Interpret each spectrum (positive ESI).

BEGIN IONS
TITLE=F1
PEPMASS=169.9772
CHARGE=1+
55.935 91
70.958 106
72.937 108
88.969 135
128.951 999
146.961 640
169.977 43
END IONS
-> Likely inorganic or metal-containing ion. Confidence 0.80. Retention time: 5.2 min.

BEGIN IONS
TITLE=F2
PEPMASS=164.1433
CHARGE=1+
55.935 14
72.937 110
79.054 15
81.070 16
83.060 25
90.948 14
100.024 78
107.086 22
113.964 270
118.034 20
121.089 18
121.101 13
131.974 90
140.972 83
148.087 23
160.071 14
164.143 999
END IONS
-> Likely inorganic or metal-containing ion. A better scan would help confirm this. Confidence 0.78. Retention time: 5.0 min.

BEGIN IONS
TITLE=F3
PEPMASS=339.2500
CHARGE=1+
81.070 124 C6H9+
93.070 97 C7H9+
95.085 222 C7H11+
107.085 227 C8H11+
133.101 83 C10H13+
135.116 92 C10H15+
145.101 117 C11H13+
147.116 115 C11H15+
159.117 206 C12H15+
161.132 186 C12H17+
173.133 78 C13H17+
187.147 88
199.148 93
213.165 73
225.164 194
227.178 88
243.174 85
321.258 999
END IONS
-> Tentative composition C18H36NaO4+. This spectrum alone may not be enough to confirm it. Confidence 0.56. Retention time: 5.2 min.
Ranked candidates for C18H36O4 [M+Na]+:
  9,10-Dihydroxystearic acid, CCCCCCCCC(O)C(O)CCCCCCCC(=O)O (0.11)
  something else (0.89)

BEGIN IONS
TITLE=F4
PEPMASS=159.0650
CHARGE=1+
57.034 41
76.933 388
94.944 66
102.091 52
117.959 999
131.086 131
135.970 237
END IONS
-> Likely inorganic or metal-containing ion. Confidence 0.80. Retention time: 5.1 min.

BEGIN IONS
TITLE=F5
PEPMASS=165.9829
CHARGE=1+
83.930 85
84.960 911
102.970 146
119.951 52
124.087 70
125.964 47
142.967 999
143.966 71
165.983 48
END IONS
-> Likely inorganic or metal-containing ion. Confidence 0.80. Retention time: 4.9 min.

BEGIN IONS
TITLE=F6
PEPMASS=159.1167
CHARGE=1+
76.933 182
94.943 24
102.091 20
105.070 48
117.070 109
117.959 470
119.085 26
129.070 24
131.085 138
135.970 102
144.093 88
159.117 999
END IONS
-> Composition C12H15+; not identified further. A better scan would help confirm this. Retention time: 5.3 min.

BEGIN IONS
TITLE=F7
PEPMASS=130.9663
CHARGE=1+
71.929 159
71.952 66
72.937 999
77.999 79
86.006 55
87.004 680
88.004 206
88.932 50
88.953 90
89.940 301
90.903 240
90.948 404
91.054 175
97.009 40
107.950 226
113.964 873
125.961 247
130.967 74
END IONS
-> Likely inorganic or metal-containing ion. Confidence 0.80. Retention time: 4.8 min.

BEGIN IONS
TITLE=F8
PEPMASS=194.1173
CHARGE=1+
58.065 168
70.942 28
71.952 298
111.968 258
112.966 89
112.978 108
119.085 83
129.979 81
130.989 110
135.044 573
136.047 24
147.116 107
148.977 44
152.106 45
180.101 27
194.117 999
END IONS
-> Likely formula C11H16NO2 ([M]+, ion C11H16NO2+). Retention time: 4.6 min.

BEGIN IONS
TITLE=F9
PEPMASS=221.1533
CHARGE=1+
79.054 82 C6H7+
81.070 207 C6H9+
85.065 74 C5H9O+
93.070 135 C7H9+
95.085 106 C7H11+
105.070 167 C8H9+
107.085 398 C8H11+
119.086 181 C9H11+
133.101 142 C10H13+ loss of C4H8O2
138.959 142
156.969 324
159.117 173 C12H15+ loss of C2H6O2
161.132 999 C12H17+ loss of C2H4O2
165.091 75 C10H13O2+ loss of C4H8
175.148 183 C13H19+ loss of CH2O2
185.132 211 C14H17+ loss of 2 H2O
203.143 311 C14H19O+ loss of H2O
221.152 461 C14H21O2+ precursor
END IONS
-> Likely formula C14H20O2 ([M+H]+, ion C14H21O2+). Confidence 0.86. Retention time: 5.2 min.

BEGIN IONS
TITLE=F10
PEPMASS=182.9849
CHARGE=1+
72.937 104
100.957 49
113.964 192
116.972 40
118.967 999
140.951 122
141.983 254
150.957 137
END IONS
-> Likely inorganic or metal-containing ion. Confidence 0.80. Retention time: 4.9 min.

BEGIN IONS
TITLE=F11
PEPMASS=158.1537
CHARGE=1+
57.070 120 C4H9+
76.933 26
102.091 392 C5H12NO+ loss of C4H8
117.959 72
131.085 22
158.154 999 C9H20NO+ precursor
END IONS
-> Likely formula C9H19NO ([M+H]+, ion C9H20NO+). A better scan would help confirm this. Confidence 0.92. Retention time: 4.6 min.

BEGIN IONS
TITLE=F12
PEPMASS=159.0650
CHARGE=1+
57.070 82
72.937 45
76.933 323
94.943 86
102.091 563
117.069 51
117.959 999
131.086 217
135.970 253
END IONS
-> Likely inorganic or metal-containing ion. A better scan would help confirm this. Confidence 0.78. Retention time: 4.7 min.

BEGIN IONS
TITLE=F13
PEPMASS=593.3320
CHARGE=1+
136.112 136 C9H14N+
180.102 999 C10H14NO2+
259.179 133
299.175 55 C18H23N2O2+
303.169 232 C17H23N2O3+
347.161 122 C21H21N3O2+•
END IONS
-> [M+H]+ of C33H44N4O6; best candidate, uncertain: Urobilinogen, CCC1=C(C)C(Cc2[nH]c(Cc3[nH]c(CC4NC(=O)C(C)=C4CC)c(C)c3CCC(=O)O)c(CCC(=O)O)c2C)NC1=O. Likely class: Tetrapyrroles and derivatives. Confidence 0.61. Retention time: 5.0 min.
Ranked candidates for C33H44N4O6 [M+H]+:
  Urobilinogen, CCC1=C(C)C(Cc2[nH]c(Cc3[nH]c(CC4NC(=O)C(C)=C4CC)c(C)c3CCC(=O)O)c(CCC(=O)O)c2C)NC1=O (0.61)
  CCC1=C(C)C(Cc2[nH]c(Cc3[nH]c(CC4NC(=O)C(CC)=C4C)c(C)c3CCC(=O)O)c(CCC(=O)O)c2C)NC1=O (0.08)
  something else (0.31)

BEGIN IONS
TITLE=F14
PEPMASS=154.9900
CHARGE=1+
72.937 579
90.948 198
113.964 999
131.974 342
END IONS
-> Likely inorganic or metal-containing ion. Confidence 0.80. Retention time: 5.0 min.

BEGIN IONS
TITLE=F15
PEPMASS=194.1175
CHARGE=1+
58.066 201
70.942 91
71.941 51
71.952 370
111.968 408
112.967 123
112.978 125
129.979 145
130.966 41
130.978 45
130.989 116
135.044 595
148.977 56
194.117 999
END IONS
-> Likely formula C11H16NO2 ([M]+, ion C11H16NO2+). Retention time: 5.4 min.

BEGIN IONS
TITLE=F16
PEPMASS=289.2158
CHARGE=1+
81.070 136 C6H9+
95.086 276 C7H11+
99.044 74 C5H7O2+
107.085 211 C8H11+
109.101 154 C8H13+
119.086 173 C9H11+
121.101 175 C9H13+
122.081 130
133.101 120 C10H13+
135.117 78 C10H15+
147.116 291 C11H15+
149.132 193 C11H17+
161.132 147 C12H17+
175.148 158 C13H19+
193.123 66 C12H17O2+ loss of C7H12
242.248 528
271.205 72 C19H27O+ loss of H2O
289.216 999 C19H29O2+ precursor
END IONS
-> Composition C19H29O2+; not identified further. Confidence 1.00. Retention time: 5.1 min.

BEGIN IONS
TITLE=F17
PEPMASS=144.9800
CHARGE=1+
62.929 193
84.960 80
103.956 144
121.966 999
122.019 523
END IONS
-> Likely inorganic or metal-containing ion. Confidence 0.80. Retention time: 5.1 min.

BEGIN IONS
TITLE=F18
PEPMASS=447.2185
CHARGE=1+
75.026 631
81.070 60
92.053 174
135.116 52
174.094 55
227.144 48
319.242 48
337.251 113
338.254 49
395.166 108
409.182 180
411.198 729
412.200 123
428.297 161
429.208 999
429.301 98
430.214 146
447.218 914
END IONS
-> Losses from the precursor: H2O to 429.208, 2 H2O to 411.198. Fragments with one fitting formula: 135.116 C10H15+, 81.070 C6H9+. Retention time: 5.1 min.

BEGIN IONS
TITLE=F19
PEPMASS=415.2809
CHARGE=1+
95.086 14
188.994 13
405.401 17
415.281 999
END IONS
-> Tentative composition C24H40NaO4+. Retention time: 5.1 min.

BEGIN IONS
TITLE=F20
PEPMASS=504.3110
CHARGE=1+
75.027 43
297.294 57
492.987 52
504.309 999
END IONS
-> Composition C27H47NNaO4S+; not identified further. This ion alone may not settle the call. Retention time: 4.9 min.

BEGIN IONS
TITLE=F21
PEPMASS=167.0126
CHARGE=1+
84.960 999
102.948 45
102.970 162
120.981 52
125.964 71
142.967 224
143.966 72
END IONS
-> Likely inorganic or metal-containing ion. Confidence 0.80. Retention time: 4.8 min.

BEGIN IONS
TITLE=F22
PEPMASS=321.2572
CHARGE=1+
81.070 57 C6H9+
95.085 61 C7H11+
105.070 36 C8H9+
107.085 54 C8H11+
109.101 57 C8H13+
121.101 45 C9H13+
131.085 40 C10H11+
145.101 61 C11H13+
157.101 43 C12H13+
159.117 103 C12H15+
171.117 43 C13H15+
173.133 50 C13H17+
211.148 76 C16H19+
213.164 59 C16H21+
225.164 60 C17H21+ loss of C7H12
251.179 39 C19H23+ loss of C5H10
265.195 63 C20H25+ loss of C4H8
321.257 999 C24H33+ precursor
END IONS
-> Tentative composition C24H33+. A better scan would help confirm this. Confidence 0.85. Retention time: 5.1 min.
Ranked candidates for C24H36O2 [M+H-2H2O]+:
  CC12CCC(O)CC1=CC(O)C1C2CCC2(C)C(C3=CCCC3)CCC12 (0.26)
  CC#CC(C)(O)C1CCC2C3CC=C4CC(O)CCC4(C)C3CCC21C (0.05)
  CC12CCC(C3=CCCC3)CC1=CC(O)C1C2CCC2(C)C(O)CCC12 (0.05)
  C=CCC1(O)CC2C3CC=C4CC(O)CCC4(C)C3CCC2(C)C1=CC (0.03)
  something else (0.61)

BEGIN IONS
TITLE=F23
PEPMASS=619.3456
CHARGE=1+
148.073 242 C7H11NNaO+
202.083 908 C10H13NNaO2+
203.087 53
315.167 999
316.171 106
327.167 210
END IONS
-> Likely Stercobilinogen, CCC1C(=O)NC(Cc2[nH]c(Cc3[nH]c(CC4NC(=O)C(C)C4CC)c(C)c3CCC(=O)O)c(CCC(=O)O)c2C)C1C (C33H48N4O6, [M+Na]+). Confidence 0.77. Retention time: 5.1 min.
Ranked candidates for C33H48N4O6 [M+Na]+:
  Stercobilinogen, CCC1C(=O)NC(Cc2[nH]c(Cc3[nH]c(CC4NC(=O)C(C)C4CC)c(C)c3CCC(=O)O)c(CCC(=O)O)c2C)C1C (0.77)
  something else (0.23)

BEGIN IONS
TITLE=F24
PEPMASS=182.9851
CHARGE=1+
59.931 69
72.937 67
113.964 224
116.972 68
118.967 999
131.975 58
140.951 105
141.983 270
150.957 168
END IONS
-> Likely inorganic or metal-containing ion. Confidence 0.80. Retention time: 5.4 min.

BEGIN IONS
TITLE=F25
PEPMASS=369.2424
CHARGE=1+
81.070 88 C6H9+
85.065 77 C5H9O+
102.979 65
105.070 96 C8H9+
109.848 67
133.101 120 C10H13+
142.113 67
157.101 139 C12H13+
159.117 77 C12H15+
171.117 70 C13H15+
173.096 106 C12H13O+
175.113 109 C12H15O+
227.143 104 C16H19O+
278.296 69
283.726 76
351.232 283 C24H31O2+ loss of H2O
351.277 66
369.241 999 C24H33O3+ precursor
END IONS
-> Tentative composition C24H33O3+. Confidence 0.79. Retention time: 4.8 min.
Ranked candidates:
  CC(C=CC(=O)O)C1CCC2C3C=CC4=CC(=O)CCC4(C)C3CCC12C as [M+H]+ (0.11)
  CC1C(=O)OC2CC3(C)C4CCC5C(C)C(=O)C=CC56CC46CCC3(C)C21 as [M+H]+ (0.05)
  2beta,3beta-Dihydroxy-6-oxo-5alpha-chol-7-en-24-oic acid, CC(CCC(=O)O)C1CCC2C3=CC(=O)C4CC(O)C(O)CC4(C)C3CCC21C as [M+H-2H2O]+ (0.03)
  something else (0.81)

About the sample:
Source: Rattus norvegicus
Mass spectrometer: Q Exactive
Preparation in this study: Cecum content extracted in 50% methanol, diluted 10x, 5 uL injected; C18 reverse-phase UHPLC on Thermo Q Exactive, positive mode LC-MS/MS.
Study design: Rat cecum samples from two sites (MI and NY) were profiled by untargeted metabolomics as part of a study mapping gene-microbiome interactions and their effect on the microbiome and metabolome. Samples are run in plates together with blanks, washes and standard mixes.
Sample metadata: extract: 50% MeOH; method: C18 reverse phase, positive mode, Q Exactive; setting: site NY; material: cecum
Study: CMI - SEED - Cecum Metabolomics
Keywords: rat, cecum, SEED, CMI
